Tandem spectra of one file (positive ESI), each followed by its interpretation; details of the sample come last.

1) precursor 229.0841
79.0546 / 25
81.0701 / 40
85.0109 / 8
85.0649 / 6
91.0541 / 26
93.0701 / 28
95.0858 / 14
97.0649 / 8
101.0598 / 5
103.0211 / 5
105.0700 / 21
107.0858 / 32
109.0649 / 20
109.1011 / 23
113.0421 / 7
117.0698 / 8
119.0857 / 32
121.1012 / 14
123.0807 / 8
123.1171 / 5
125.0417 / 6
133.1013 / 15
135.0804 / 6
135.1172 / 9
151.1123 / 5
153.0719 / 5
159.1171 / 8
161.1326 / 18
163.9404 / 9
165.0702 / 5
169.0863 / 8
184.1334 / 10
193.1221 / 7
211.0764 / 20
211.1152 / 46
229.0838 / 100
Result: Likely formula C12H14O3 ([M+Na]+, ion C12H14NaO3+). Another ion of the same compound would help confirm this. Observed at 2.8 min.
Peak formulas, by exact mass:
79.0546: C6H7+
81.0701: C6H9+
85.0649: C5H9O+
91.0541: C7H7+
93.0701: C7H9+
95.0858: C7H11+
97.0649: C6H9O+
101.0598: C5H9O2+
105.0700: C8H9+
107.0858: C8H11+
109.0649: C7H9O+
109.1011: C8H13+
117.0698: C9H9+
119.0857: C9H11+
121.1012: C9H13+
123.0807: C8H11O+
133.1013: C10H13+
135.0804: C9H11O+
169.0863: C9H13O3+
229.0838: C12H14NaO3+ precursor

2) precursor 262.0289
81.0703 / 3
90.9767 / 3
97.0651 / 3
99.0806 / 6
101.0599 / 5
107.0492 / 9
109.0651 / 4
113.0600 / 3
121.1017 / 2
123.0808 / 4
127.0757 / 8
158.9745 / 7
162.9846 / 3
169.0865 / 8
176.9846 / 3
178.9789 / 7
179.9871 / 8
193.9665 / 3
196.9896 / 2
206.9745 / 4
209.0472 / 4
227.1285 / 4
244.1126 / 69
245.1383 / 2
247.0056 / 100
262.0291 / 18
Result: Unassigned. Observed at 2.9 min.

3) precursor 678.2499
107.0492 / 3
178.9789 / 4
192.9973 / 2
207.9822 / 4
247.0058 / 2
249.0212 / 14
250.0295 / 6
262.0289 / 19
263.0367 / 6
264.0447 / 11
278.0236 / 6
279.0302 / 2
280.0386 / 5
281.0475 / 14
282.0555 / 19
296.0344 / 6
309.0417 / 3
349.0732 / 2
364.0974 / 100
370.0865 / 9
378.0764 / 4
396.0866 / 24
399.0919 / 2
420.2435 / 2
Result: Candidate ion formulas, none certain: C31H40N3O14+, score 0.10. Observed at 2.9 min.

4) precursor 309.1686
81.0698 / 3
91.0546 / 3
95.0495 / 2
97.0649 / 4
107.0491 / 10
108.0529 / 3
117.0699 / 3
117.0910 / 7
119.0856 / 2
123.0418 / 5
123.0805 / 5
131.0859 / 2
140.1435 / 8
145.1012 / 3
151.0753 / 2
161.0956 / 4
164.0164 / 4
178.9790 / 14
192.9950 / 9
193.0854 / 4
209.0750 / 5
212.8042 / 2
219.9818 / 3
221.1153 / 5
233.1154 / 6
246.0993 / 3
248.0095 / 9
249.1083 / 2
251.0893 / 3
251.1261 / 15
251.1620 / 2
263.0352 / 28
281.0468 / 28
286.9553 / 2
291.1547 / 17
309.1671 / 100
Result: By mass alone: 145.1012 C11H13+, 140.1435 C9H18N+, 131.0859 C10H11+, 123.0805 C8H11O+, 119.0856 C9H11+, 117.0699 C9H9+, 97.0649 C6H9O+, 95.0495 C6H7O+, 91.0546 C7H7+, 81.0698 C6H9+. Observed at 2.9 min.

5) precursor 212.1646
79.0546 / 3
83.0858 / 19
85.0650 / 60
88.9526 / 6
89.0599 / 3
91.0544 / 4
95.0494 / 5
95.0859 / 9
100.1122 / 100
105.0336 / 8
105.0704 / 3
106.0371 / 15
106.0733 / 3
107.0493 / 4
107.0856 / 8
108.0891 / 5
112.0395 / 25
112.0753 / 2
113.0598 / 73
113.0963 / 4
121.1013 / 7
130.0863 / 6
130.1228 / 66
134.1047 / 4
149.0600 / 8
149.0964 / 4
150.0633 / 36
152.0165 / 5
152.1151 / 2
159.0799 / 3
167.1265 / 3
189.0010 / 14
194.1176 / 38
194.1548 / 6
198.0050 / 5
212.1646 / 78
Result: Likely formula C12H21NO2 ([M+H]+, ion C12H22NO2+). Observed at 2.9 min.
Peak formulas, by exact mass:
83.0858: C6H11+
85.0650: C5H9O+
91.0544: C7H7+
95.0494: C6H7O+
95.0859: C7H11+
100.1122: C6H14N+
105.0336: C7H5O+
107.0493: C7H7O+
107.0856: C8H11+
112.0395: C5H6NO2+
113.0598: C6H9O2+
121.1013: C9H13+
130.0863: C6H12NO2+
130.1228: C7H16NO+
149.0964: C10H13O+
194.1548: C12H20NO+
212.1646: C12H22NO2+ precursor

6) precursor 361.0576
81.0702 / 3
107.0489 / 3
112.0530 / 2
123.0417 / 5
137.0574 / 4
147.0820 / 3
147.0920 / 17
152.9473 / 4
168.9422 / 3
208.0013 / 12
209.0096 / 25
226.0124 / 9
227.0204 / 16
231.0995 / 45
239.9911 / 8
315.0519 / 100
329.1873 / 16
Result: Neutral losses: CH2O2 to 315.0519. By mass alone: 147.0920 C9H11N2+. Observed at 2.9 min.

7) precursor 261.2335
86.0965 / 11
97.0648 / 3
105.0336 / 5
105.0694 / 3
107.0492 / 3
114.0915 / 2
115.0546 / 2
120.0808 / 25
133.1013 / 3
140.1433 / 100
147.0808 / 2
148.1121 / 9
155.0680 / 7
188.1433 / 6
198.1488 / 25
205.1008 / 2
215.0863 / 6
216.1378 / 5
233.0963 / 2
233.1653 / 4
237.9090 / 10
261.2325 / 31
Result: Candidate ion formulas, none certain: C17H29N2+, score 0.15. By mass alone: 148.1121 C10H14N+, 140.1433 C9H18N+, 120.0808 C8H10N+, 86.0965 C5H12N+. Observed at 3.0 min.

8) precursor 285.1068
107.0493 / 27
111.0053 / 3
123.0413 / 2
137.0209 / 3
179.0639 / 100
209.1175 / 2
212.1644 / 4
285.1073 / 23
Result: Likely formula C16H16N2OS ([M+H]+, ion C16H17N2OS+). This scan alone may not settle the call. Observed at 3.1 min.
Peak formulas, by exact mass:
107.0493: C7H7O+
179.0639: C9H11N2S+
285.1073: C16H17N2OS+ precursor

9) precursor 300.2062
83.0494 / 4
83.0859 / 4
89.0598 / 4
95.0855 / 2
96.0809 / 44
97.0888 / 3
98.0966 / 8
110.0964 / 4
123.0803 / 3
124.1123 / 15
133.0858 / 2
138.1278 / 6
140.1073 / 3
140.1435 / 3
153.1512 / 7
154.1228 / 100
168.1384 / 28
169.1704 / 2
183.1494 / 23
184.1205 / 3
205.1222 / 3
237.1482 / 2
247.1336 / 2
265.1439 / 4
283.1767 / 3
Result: Candidate ion formulas, none certain: C18H26N3O+, score 0.62. Top candidate: [M+H]+ of C18H25N3O. Assuming C18H26N3O+: assigned ions: 183.1494 C10H19N2O+, 168.1384 C10H18NO+, 154.1228 C9H16NO+, 138.1278 C9H16N+, 124.1123 C8H14N+, 98.0966 C6H12N+, 96.0809 C6H10N+, 83.0494 C5H7O+. Observed at 3.1 min.

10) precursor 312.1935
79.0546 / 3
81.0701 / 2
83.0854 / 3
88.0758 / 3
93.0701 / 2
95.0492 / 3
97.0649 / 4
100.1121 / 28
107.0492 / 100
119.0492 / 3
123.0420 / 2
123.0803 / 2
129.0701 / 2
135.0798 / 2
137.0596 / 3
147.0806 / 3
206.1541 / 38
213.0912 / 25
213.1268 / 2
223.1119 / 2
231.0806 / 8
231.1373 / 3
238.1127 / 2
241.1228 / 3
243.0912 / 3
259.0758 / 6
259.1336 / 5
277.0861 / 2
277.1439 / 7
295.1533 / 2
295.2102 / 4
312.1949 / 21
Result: Likely formula C20H25NO2 ([M+H]+, ion C20H26NO2+). Observed at 3.2 min.
Peak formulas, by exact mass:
97.0649: C6H9O+
100.1121: C6H14N+
107.0492: C7H7O+
206.1541: C13H20NO+
213.0912: C14H13O2+
312.1949: C20H26NO2+ precursor

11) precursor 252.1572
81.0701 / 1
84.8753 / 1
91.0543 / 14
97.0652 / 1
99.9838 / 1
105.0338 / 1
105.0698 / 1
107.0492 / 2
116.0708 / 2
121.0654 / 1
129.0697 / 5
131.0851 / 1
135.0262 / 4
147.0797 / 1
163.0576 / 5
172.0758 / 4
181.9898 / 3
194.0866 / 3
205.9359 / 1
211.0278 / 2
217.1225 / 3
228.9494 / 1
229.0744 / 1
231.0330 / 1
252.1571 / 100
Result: Composition C12H23NNaO3+; not identified further. Another ion of the same compound would help confirm this. Observed at 3.4 min.

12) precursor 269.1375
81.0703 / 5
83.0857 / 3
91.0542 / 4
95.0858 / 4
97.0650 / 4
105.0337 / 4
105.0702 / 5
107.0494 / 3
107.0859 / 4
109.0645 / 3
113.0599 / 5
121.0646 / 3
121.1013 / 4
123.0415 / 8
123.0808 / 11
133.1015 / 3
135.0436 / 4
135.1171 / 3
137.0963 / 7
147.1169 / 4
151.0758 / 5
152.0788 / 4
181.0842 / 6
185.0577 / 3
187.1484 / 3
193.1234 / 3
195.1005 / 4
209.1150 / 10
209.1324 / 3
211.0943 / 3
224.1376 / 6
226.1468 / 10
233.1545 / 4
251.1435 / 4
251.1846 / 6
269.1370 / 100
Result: Neutral losses: C5H8O4 to 137.0963, C6H10O4 to 123.0808, C6H10O5 to 107.0859. By mass alone: 147.1169 C11H15+, 137.0963 C9H13O+, 135.1171 C10H15+, 133.1015 C10H13+, 123.0808 C8H11O+, 121.1013 C9H13+, 113.0599 C6H9O2+, 107.0859 C8H11+, 107.0494 C7H7O+, 105.0702 C8H9+, 97.0650 C6H9O+, 95.0858 C7H11+, 91.0542 C7H7+, 83.0857 C6H11+, 81.0703 C6H9+. Observed at 3.4 min.

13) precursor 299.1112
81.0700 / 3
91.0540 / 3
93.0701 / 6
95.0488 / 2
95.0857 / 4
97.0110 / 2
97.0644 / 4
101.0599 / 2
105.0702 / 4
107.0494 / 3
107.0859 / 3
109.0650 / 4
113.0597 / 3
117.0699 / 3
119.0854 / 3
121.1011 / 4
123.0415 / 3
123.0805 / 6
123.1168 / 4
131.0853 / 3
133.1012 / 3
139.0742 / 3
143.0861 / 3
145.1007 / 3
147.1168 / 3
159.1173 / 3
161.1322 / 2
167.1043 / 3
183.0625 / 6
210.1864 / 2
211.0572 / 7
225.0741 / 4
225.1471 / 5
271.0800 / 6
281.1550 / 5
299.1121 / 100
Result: Best ion formula, uncertain: C12H20NaO7+. This spectrum alone may not be enough to confirm it. Observed at 3.5 min.
Peak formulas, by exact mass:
81.0700: C6H9+
91.0540: C7H7+
93.0701: C7H9+
95.0488: C6H7O+
95.0857: C7H11+
97.0644: C6H9O+
101.0599: C5H9O2+
105.0702: C8H9+
107.0494: C7H7O+
107.0859: C8H11+
109.0650: C7H9O+
113.0597: C6H9O2+
117.0699: C9H9+
119.0854: C9H11+
121.1011: C9H13+
123.0415: C5H8NaO2+
123.0805: C8H11O+
123.1168: C9H15+
131.0853: C10H11+
133.1012: C10H13+
143.0861: C11H11+
145.1007: C11H13+
147.1168: C11H15+
167.1043: C8H16NaO2+
183.0625: C7H12NaO4+
211.0572: C8H12NaO5+
225.0741: C9H14NaO5+
271.0800: C10H16NaO7+
299.1121: C12H20NaO7+ precursor
Ranked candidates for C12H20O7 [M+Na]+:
0.33 Triethyl citrate, CCOC(=O)CC(O)(CC(=O)OCC)C(=O)OCC
0.67 something else

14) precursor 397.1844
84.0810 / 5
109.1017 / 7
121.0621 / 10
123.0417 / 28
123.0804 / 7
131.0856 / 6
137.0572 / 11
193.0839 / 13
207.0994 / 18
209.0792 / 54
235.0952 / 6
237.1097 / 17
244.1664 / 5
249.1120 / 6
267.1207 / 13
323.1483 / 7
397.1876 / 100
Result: Candidate ion formulas, none certain: C18H30NaO8+, score 0.10. By mass alone: 131.0856 C10H11+, 109.1017 C8H13+, 84.0810 C5H10N+. Observed at 3.5 min.

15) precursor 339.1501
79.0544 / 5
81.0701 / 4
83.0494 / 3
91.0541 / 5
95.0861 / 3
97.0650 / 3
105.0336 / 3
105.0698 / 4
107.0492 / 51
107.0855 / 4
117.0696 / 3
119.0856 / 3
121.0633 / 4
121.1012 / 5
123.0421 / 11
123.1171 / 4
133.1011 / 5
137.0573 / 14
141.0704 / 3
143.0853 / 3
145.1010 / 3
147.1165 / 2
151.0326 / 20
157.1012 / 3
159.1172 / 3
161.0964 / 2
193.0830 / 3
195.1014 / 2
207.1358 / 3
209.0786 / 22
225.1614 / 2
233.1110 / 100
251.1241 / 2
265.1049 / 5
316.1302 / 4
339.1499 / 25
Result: Likely formula C20H22N2OS ([M+H]+, ion C20H23N2OS+). Observed at 3.6 min.
Peak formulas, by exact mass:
79.0544: C6H7+
81.0701: C6H9+
91.0541: C7H7+
105.0698: C8H9+
107.0492: C7H7O+
107.0855: C8H11+
121.1012: C9H13+
133.1011: C10H13+
151.0326: C7H7N2S+
233.1110: C13H17N2S+
265.1049: C18H17S+
339.1499: C20H23N2OS+ precursor

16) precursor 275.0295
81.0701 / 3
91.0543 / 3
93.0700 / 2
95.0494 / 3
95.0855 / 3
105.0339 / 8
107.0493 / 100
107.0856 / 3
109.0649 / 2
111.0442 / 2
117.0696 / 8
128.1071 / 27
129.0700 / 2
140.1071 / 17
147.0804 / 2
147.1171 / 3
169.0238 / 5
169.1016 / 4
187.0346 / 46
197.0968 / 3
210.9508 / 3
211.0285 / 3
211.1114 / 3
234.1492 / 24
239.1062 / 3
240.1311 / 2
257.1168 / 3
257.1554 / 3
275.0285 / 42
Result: Candidate ion formulas, none certain: C12H7N2O6+, score 0.24. By mass alone: 117.0696 C9H9+. Observed at 3.7 min.

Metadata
Sample origin: Marinobacter
Acquired on: Q Exactive
Preparation in this study: C18 reversed-phase UHPLC on a Thermo Q Exactive, positive polarity data-dependent MS/MS.
Study design: Small molecules were examined in the inhibitory zone of Marinobacter cultures. Cultures appear to be grown with and without 3 mM iron, with A and B series replicates, and compared by LC-MS/MS.
Project: Bacterial inhibitory zone exp 20190118
Tags: bacteria
